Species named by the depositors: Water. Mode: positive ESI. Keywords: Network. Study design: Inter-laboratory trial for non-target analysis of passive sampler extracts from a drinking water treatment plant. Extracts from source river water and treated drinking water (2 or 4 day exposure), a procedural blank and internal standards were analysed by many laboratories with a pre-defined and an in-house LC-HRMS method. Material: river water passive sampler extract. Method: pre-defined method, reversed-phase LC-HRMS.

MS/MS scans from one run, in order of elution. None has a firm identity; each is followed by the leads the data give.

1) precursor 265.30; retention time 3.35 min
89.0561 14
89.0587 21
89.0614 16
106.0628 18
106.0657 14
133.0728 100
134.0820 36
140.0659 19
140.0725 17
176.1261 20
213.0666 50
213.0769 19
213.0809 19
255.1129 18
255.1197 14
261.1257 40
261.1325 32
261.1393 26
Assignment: No annotation.

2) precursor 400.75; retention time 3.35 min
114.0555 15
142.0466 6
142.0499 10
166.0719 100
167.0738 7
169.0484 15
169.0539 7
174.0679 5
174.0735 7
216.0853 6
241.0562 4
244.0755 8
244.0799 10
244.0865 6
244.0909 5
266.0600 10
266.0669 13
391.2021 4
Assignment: Low-mass fragments fit 142.0499 C6H8NO3+, 114.0555 C5H8NO2+.

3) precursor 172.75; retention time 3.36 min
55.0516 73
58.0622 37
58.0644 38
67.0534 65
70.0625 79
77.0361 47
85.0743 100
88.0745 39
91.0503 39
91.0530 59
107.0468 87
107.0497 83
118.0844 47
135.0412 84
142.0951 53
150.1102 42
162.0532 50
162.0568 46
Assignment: Unknown.
